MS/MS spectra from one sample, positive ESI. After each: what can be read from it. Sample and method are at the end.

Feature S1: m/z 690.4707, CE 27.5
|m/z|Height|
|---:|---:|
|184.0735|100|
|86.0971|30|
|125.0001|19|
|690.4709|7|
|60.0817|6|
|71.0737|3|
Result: Candidate ion formulas, none certain: C36H69NO9P+ 0.77. Top candidate: [M+H]+ of C36H68NO9P. Under C36H69NO9P+: fragments: 184.0735 C5H15NO4P+, 125.0001 C2H6O4P+, 86.0971 C5H12N+, 60.0817 C3H10N+.

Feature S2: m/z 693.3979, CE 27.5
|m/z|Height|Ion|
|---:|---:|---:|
|521.3840|100|C31H53O6+|
|55.0552|28|C4H7+|
|69.0708|28|C5H9+|
|67.0551|26|C5H7+|
|83.0862|25|C6H11+|
|91.0549|24|C7H7+|
|81.0706|22|C6H9+|
|79.0551|18|C6H7+|
|81.0342|18|C5H5O+|
|93.0705|16|C7H9+|
|97.1017|16|C7H13+|
|105.0704|15|C8H9+|
|193.1224|14|C12H17O2+|
|211.1327|13|C12H19O3+|
|503.3744|13|C31H51O5+|
|95.0862|12|C7H11+|
|57.0707|11|C4H9+|
|98.9847|11|H4O4P+|
|95.0498|11|C6H7O+|
|121.1017|10|C9H13+|
|133.1012|9|C10H13+|
|119.0860|8|C9H11+|
|85.0290|8|C4H5O2+|
|107.0862|7|C8H11+|
|209.1173|7|C12H17O3+|
|83.0500|7|C5H7O+|
|184.0736|7||
|131.0857|7|C10H11+|
Result: Tentative composition C34H62O12P+.

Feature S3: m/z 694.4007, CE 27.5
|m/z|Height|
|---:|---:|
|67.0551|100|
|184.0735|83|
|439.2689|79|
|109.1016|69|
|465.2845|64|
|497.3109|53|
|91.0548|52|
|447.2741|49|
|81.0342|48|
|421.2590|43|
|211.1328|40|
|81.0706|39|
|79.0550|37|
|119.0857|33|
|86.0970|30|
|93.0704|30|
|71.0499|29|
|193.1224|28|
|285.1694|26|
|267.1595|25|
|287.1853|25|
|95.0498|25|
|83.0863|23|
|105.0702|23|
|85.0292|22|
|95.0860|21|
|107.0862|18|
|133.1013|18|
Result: Low-mass fragments fit 133.1013 C10H13+, 119.0857 C9H11+, 109.1016 C8H13+, 107.0862 C8H11+, 105.0702 C8H9+, 95.0860 C7H11+, 95.0498 C6H7O+, 93.0704 C7H9+, 91.0548 C7H7+, 86.0970 C5H12N+, 81.0706 C6H9+, 81.0342 C5H5O+. Possible markers: 91.0548 (benzyl or tropylium).

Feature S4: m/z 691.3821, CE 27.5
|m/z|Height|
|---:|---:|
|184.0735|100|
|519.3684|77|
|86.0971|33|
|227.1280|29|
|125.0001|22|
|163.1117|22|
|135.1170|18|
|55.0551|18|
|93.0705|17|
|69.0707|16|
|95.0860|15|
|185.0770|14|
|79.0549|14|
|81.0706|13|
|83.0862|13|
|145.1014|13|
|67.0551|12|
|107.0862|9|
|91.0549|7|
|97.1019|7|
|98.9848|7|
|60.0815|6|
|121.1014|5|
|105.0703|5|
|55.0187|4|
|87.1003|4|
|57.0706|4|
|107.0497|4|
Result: Low-mass fragments fit 163.1117 C11H15O+, 145.1014 C11H13+, 135.1170 C10H15+, 121.1014 C9H13+, 107.0862 C8H11+, 95.0860 C7H11+, 93.0705 C7H9+, 91.0549 C7H7+, 86.0971 C5H12N+, 83.0862 C6H11+, 79.0549 C6H7+.

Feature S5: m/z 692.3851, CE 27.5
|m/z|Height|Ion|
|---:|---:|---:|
|495.2955|100|C27H43O8+|
|81.0342|77|C5H5O+|
|285.1699|77|C15H25O5+|
|211.1331|75|C12H19O3+|
|193.1227|53|C12H17O2+|
|477.2854|35||
|267.1591|33|C15H23O4+|
|83.0863|32|C6H11+|
|95.0497|30|C6H7O+|
|85.0291|29|C4H5O2+|
|91.0549|27|C7H7+|
|81.0706|27|C6H9+|
|119.0858|25|C9H11+|
|79.0549|24|C6H7+|
|459.2745|24||
|105.0704|23|C8H9+|
|67.0551|23|C5H7+|
|157.1015|20|C12H13+|
|93.0705|19|C7H9+|
|175.1122|19|C12H15O+|
|83.0499|19|C5H7O+|
|147.1170|17|C11H15+|
|133.1015|16|C10H13+|
|57.0345|13|C3H5O+|
|55.0552|13|C4H7+|
|111.0809|12|C7H11O+|
|131.0856|11|C10H11+|
|107.0860|10|C8H11+|
Result: A weak lead: MGDG 24:4;O4, C33H54O14, [M+NH4]+. (p = 0.56).

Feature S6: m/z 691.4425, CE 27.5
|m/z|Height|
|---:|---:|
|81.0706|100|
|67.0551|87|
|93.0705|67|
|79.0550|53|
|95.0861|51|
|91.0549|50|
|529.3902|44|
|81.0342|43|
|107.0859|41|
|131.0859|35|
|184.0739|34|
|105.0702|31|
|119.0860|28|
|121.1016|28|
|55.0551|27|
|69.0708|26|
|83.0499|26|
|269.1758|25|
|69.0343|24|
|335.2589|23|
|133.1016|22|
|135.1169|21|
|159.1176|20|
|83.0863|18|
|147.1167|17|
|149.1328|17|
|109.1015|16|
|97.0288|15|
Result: Mass differences fit C6H10O5 to 529.3902. Low-mass fragments fit 159.1176 C12H15+, 149.1328 C11H17+, 147.1167 C11H15+, 135.1169 C10H15+, 133.1016 C10H13+, 131.0859 C10H11+, 121.1016 C9H13+, 119.0860 C9H11+, 109.1015 C8H13+, 107.0859 C8H11+, 105.0702 C8H9+, 97.0288 C5H5O2+, 95.0861 C7H11+, 93.0705 C7H9+, 91.0549 C7H7+, 81.0706 C6H9+, 81.0342 C5H5O+. Possible markers: 91.0549 (benzyl or tropylium).

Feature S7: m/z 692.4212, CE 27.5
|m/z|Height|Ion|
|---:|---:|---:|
|81.0706|100|C6H9+|
|463.3058|99||
|67.0551|74|C5H7+|
|437.2903|48|C25H41O6+|
|93.0705|45|C7H9+|
|495.3353|38|C31H45NO4+•|
|107.0860|31|C8H11+|
|269.1749|31|C15H25O4+|
|79.0549|29|C6H7+|
|91.0548|26|C7H7+|
|149.1326|22|C11H17+|
|71.0499|20|C4H7O+|
|55.0551|18|C4H7+|
|95.0861|17|C7H11+|
|83.0863|17|C6H11+|
|121.1015|17|C9H13+|
|69.0707|16|C5H9+|
|133.1014|15|C10H13+|
|109.1017|14|C8H13+|
|105.0704|12|C8H9+|
|97.0652|10|C6H9O+|
|123.1172|10|C9H15+|
|229.1437|10|C12H21O4+|
|117.0703|10|C9H9+|
|159.1172|9|C12H15+|
|57.0344|9|C3H5O+|
|195.1381|9|C12H19O2+|
|83.0499|8|C5H7O+|
Result: Tentative composition C34H62NO13+. (p = 0.63).

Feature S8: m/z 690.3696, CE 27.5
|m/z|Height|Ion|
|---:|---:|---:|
|493.2798|100|C27H41O8+|
|283.1542|62|C15H23O5+|
|227.1279|60|C12H19O4+|
|285.1698|55|C15H25O5+|
|163.1119|52|C11H15O+|
|81.0342|38|C5H5O+|
|211.1330|37|C12H19O3+|
|79.0550|37|C6H7+|
|93.0705|36|C7H9+|
|135.1169|35|C10H15+|
|95.0861|33|C7H11+|
|267.1595|32|C15H23O4+|
|475.2694|29||
|193.1226|28|C12H17O2+|
|81.0706|28|C6H9+|
|145.1013|27|C11H13+|
|107.0860|27|C8H11+|
|91.0549|25|C7H7+|
|83.0863|24|C6H11+|
|67.0551|23|C5H7+|
|95.0497|22|C6H7O+|
|119.0859|21|C9H11+|
|105.0703|18|C8H9+|
|85.0291|15|C4H5O2+|
|55.0551|14|C4H7+|
|121.1016|14|C9H13+|
|57.0344|13|C3H5O+|
|83.0497|12|C5H7O+|
Result: A weak lead: MGDG 24:5;O4, C33H52O14, [M+NH4]+. (p = 0.52).

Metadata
Study organism: Rosa multiflora
MS platform: Q Exactive
Project: Reference metabolome of Rosa multiflora, several tissues, redundant spectra removed
